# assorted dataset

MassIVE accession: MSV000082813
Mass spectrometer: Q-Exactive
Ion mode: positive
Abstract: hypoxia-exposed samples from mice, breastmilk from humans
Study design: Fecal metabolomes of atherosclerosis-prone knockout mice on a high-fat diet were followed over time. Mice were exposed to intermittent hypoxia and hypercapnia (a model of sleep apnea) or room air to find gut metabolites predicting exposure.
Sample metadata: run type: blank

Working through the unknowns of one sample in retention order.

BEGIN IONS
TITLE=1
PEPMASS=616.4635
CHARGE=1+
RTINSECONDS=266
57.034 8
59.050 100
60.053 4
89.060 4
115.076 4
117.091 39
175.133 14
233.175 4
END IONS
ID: [M+NH4]+ of C30H62O11, probably PPG (10), CC(O)COC(C)COC(C)COC(C)COC(C)COC(C)COC(C)COC(C)COC(C)COC(C)CO. Likely class: Organooxygen compounds. (p = 0.81).
Structure candidates for C30H62O11 [M+NH4]+, most likely first: PPG (10), CC(O)COC(C)COC(C)COC(C)COC(C)COC(C)COC(C)COC(C)COC(C)COC(C)CO (81%) | CC(O)COC(C)COC(C)COC(C)COC(C)COCC(C)OCC(C)OCC(C)OCC(C)OCC(C)O (6%) | other (13%)
Peak assignments: 57.034: C3H5O+ | 59.050: C3H7O+ | 89.060: C4H9O2+ | 117.091: C6H13O2+ | 175.133: C9H19O3+ | 233.175: C12H25O4+

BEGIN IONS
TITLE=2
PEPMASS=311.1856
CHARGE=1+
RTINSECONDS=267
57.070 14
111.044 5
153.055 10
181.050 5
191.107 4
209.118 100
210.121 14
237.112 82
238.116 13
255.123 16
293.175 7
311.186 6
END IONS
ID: Ion formula probably C17H27O5+. (p = 0.83).
Peak assignments: 57.070: C4H9+ | 111.044: C6H7O2+ | 153.055: C8H9O3+ | 181.050: C9H9O4+ | 191.107: C12H15O2+ | 209.118: C12H17O3+ | 237.112: C13H17O4+ loss of C4H10O | 255.123: C13H19O5+ loss of C4H8 | 293.175: C17H25O4+ loss of H2O | 311.186: C17H27O5+ (precursor)

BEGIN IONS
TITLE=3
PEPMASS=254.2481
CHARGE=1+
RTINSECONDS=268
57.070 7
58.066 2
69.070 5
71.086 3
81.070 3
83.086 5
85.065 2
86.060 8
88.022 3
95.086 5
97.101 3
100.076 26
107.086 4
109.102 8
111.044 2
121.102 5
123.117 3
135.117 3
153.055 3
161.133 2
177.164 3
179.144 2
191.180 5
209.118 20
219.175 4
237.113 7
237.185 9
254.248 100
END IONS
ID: Ion formula probably C16H32NO+. (p = 0.59).
Peak assignments: 57.070: C4H9+ | 58.066: C3H8N+ | 69.070: C5H9+ | 71.086: C5H11+ | 81.070: C6H9+ | 83.086: C6H11+ | 85.065: C5H9O+ | 86.060: C4H8NO+ | 95.086: C7H11+ | 97.101: C7H13+ | 100.076: C5H10NO+ | 107.086: C8H11+ | 109.102: C8H13+ | 121.102: C9H13+ | 123.117: C9H15+ | 135.117: C10H15+ | 177.164: C13H21+ loss of C3H11NO | 191.180: C14H23+ loss of C2H9NO | 254.248: C16H32NO+ (precursor)

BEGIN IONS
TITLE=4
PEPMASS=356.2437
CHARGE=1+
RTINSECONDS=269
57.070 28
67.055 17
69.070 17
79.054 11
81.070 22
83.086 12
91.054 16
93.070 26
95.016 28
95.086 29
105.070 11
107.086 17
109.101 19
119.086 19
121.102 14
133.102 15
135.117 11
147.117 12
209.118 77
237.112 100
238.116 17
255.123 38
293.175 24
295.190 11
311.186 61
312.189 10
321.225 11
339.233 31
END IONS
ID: Ion formula probably C19H34NO5+. (p = 0.65).
Peak assignments: 57.070: C4H9+ | 67.055: C5H7+ | 69.070: C5H9+ | 79.054: C6H7+ | 81.070: C6H9+ | 83.086: C6H11+ | 91.054: C7H7+ | 93.070: C7H9+ | 95.086: C7H11+ | 105.070: C8H9+ | 107.086: C8H11+ | 109.101: C8H13+ | 119.086: C9H11+ | 121.102: C9H13+ | 133.102: C10H13+ | 135.117: C10H15+ | 147.117: C11H15+ | 209.118: C12H17O3+ | 255.123: C13H19O5+ | 293.175: C17H25O4+ loss of C2H9NO | 295.190: C17H27O4+ loss of C2H7NO | 311.186: C17H27O5+ loss of C2H7N

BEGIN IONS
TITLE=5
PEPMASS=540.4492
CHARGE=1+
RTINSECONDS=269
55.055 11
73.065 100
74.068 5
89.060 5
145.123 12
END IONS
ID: C28H62NO8+; most likely C28H58O8 as [M+NH4]+. No structure assigned. Likely class: Organooxygen compounds. (p = 0.76).
Structure candidates for C28H58O8 [M+NH4]+, most likely first: Poly THF n7, OCCCCOCCCCOCCCCOCCCCOCCCCOCCCCOCCCCO (48%) | other (52%)
Peak assignments: 55.055: C4H7+ | 73.065: C4H9O+ | 145.123: C8H17O2+

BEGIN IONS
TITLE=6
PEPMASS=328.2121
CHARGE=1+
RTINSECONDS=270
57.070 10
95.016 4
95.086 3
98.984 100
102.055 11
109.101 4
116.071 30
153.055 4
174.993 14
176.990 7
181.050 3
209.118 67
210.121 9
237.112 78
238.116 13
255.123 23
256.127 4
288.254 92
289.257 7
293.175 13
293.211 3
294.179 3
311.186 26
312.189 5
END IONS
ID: Ion formula probably C17H30NO5+. Some main peaks are unassigned, so the spectrum may be mixed.

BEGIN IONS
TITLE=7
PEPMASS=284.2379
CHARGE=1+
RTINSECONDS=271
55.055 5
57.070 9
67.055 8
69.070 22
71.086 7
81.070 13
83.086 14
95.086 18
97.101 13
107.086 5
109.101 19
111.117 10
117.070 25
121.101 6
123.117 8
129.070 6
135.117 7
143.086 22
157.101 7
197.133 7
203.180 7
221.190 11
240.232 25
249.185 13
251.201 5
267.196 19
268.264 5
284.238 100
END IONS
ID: C20H30N+; most likely C20H29N as [M+H]+. No structure assigned. A better scan would help confirm this. (p = 0.77).
Structure candidates for C20H29N [M+H]+, most likely first: CN(C)CCC=C1c2ccccc2CCC2CCCCC12 (23%) | other (77%)
Peak assignments: 55.055: C4H7+ | 57.070: C4H9+ | 67.055: C5H7+ | 69.070: C5H9+ | 71.086: C5H11+ | 81.070: C6H9+ | 83.086: C6H11+ | 95.086: C7H11+ | 97.101: C7H13+ | 107.086: C8H11+ | 109.101: C8H13+ | 111.117: C8H15+ | 117.070: C9H9+ | 121.101: C9H13+ | 123.117: C9H15+ | 129.070: C10H9+ | 135.117: C10H15+ | 143.086: C11H11+ | 157.101: C12H13+ | 197.133: C15H17+ loss of C5H13N | 203.180: C15H23+ loss of C5H7N | 284.238: C20H30N+ (precursor)

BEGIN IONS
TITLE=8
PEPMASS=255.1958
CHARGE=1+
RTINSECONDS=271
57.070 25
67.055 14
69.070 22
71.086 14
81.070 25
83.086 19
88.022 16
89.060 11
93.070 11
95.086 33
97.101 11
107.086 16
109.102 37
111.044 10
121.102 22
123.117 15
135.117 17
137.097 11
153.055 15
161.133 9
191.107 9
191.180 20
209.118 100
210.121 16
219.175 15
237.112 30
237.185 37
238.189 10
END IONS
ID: Ion formula C15H27O3+; adduct and structure open. (p = 1.00).
Peak assignments: 57.070: C4H9+ | 67.055: C5H7+ | 69.070: C5H9+ | 71.086: C5H11+ | 81.070: C6H9+ | 83.086: C6H11+ | 93.070: C7H9+ | 95.086: C7H11+ | 97.101: C7H13+ | 107.086: C8H11+ | 109.102: C8H13+ | 111.044: C6H7O2+ | 121.102: C9H13+ | 123.117: C9H15+ | 135.117: C10H15+ | 137.097: C9H13O+ | 161.133: C12H17+ loss of C3H10O3 | 191.180: C14H23+ loss of CH2O2 + H2O | 219.175: C15H23O+ loss of 2 H2O | 237.185: C15H25O2+ loss of H2O

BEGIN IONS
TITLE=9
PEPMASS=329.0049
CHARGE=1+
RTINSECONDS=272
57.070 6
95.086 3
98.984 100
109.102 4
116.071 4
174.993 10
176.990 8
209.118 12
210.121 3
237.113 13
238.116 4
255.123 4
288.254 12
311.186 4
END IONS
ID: Fragments with one fitting formula: 57.070 C4H9+. No confident formula. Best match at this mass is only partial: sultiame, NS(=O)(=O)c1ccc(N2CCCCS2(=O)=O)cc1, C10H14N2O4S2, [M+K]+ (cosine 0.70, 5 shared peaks).

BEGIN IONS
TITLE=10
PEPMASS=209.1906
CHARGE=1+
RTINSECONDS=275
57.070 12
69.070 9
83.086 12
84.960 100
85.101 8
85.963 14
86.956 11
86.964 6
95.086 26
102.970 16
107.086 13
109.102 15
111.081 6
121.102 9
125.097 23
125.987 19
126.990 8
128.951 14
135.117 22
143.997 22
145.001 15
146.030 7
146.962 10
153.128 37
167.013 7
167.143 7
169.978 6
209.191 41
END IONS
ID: Ion formula C14H25O+; adduct and structure open.

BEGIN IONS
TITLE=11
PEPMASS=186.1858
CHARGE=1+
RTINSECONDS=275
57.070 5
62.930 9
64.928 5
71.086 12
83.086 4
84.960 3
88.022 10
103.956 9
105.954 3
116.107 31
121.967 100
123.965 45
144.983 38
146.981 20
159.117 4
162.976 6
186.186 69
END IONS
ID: C11H24NO+; most likely C11H23NO as [M+H]+. No structure assigned. Some main peaks are unassigned, so the spectrum may be mixed.

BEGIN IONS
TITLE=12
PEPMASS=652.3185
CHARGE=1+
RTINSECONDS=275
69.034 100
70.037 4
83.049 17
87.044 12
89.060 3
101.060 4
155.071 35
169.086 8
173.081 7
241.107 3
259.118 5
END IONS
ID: C29H50NO15+; most likely C29H46O15 as [M+NH4]+. No structure assigned. Likely class: Carboxylic acids and derivatives. (p = 0.84).
Structure candidates for C29H46O15 [M+NH4]+, most likely first: COC(=O)CC(C)OC(=O)CC(C)OC(=O)CC(C)OC(=O)CC(C)OC(=O)CC(C)OC(=O)CC(C)OC(=O)CC(C)O (in silico) (17%) | other (83%)
Peak assignments: 69.034: C4H5O+ | 83.049: C5H7O+ | 87.044: C4H7O2+ | 101.060: C5H9O2+ | 155.071: C8H11O3+ | 169.086: C9H13O3+ | 173.081: C8H13O4+ | 259.118: C12H19O6+

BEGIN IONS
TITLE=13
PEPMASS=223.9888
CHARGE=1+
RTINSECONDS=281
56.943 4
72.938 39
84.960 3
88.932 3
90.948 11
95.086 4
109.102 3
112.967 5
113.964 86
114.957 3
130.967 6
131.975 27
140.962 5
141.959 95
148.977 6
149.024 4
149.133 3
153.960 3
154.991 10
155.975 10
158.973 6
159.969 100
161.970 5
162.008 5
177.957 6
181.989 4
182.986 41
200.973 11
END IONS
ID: Likely inorganic or metal-containing ion. (p = 0.80)

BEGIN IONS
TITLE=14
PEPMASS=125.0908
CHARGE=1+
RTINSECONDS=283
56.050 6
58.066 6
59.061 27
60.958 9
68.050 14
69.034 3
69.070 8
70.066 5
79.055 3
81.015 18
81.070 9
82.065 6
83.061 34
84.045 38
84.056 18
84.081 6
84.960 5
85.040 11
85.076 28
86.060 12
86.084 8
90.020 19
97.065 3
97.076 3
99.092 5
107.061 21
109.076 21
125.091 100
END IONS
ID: No confident formula. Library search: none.

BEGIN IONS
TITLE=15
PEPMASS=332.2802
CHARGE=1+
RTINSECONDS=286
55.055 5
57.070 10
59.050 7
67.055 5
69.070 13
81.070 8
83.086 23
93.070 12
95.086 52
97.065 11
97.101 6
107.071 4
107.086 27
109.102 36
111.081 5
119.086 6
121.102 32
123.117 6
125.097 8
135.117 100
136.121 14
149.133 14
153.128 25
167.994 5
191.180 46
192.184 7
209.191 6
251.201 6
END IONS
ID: C18H38NO4+; most likely C18H34O4 as [M+NH4]+. No structure assigned. (p = 0.88).
Structure candidates for C18H34O4 [M+NH4]+, most likely first: CC(C)CC(C)(C#CC(C)(CC(C)C)OCCO)OCCO (29%) | other (71%)
Peak assignments: 55.055: C4H7+ | 57.070: C4H9+ | 59.050: C3H7O+ | 67.055: C5H7+ | 69.070: C5H9+ | 81.070: C6H9+ | 83.086: C6H11+ | 93.070: C7H9+ | 95.086: C7H11+ | 97.065: C6H9O+ | 97.101: C7H13+ | 107.071: C4H11O3+ | 107.086: C8H11+ | 109.102: C8H13+ | 111.081: C7H11O+ | 119.086: C9H11+ | 121.102: C9H13+ | 123.117: C9H15+ | 125.097: C8H13O+ | 135.117: C10H15+ | 149.133: C11H17+ | 153.128: C10H17O+ | 251.201: C16H27O2+ loss of C2H11NO2

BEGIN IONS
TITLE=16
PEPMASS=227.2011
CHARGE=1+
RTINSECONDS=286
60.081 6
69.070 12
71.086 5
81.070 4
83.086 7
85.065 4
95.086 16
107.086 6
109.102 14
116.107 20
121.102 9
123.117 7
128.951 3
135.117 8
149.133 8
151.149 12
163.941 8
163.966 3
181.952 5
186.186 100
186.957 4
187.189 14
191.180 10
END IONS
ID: C14H27O2+; most likely C14H26O2 as [M+H]+. No structure assigned. Some main peaks are unassigned, so the spectrum may be mixed.

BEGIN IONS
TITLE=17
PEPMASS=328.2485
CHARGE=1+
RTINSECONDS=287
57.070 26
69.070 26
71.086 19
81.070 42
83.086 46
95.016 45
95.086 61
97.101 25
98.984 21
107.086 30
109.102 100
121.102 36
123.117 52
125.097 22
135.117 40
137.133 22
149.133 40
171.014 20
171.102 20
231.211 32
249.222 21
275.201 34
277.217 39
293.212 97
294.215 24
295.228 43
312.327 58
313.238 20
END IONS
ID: Ion formula probably C18H34NO4+. (p = 0.86).
Peak assignments: 57.070: C4H9+ | 69.070: C5H9+ | 71.086: C5H11+ | 81.070: C6H9+ | 83.086: C6H11+ | 95.086: C7H11+ | 97.101: C7H13+ | 107.086: C8H11+ | 109.102: C8H13+ | 121.102: C9H13+ | 123.117: C9H15+ | 125.097: C8H13O+ | 135.117: C10H15+ | 137.133: C10H17+ | 149.133: C11H17+ | 171.102: C9H15O3+ | 231.211: C17H27+ loss of CH7NO4 | 249.222: C17H29O+ loss of CH5NO3 | 275.201: C18H27O2+ loss of 2 H2O + NH3 | 293.212: C18H29O3+ loss of H2O + NH3

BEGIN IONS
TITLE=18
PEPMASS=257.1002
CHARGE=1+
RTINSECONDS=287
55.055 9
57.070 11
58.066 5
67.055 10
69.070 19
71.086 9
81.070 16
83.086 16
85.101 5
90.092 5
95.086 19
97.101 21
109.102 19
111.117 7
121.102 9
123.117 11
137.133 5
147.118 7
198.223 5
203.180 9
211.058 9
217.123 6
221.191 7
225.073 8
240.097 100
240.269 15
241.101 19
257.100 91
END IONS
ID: Fragments with one fitting formula: 97.101 C7H13+, 95.086 C7H11+, 85.101 C6H13+, 83.086 C6H11+, 81.070 C6H9+, 71.086 C5H11+, 69.070 C5H9+, 67.055 C5H7+, 57.070 C4H9+, 55.055 C4H7+. Ranked ion formulas (unconfirmed): C16H17OS+ 0.44. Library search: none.

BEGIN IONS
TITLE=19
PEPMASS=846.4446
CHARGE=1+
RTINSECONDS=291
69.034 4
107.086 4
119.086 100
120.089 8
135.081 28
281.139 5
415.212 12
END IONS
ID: Fragments with one fitting formula: 135.081 C9H11O+, 119.086 C9H11+. No confident formula. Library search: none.
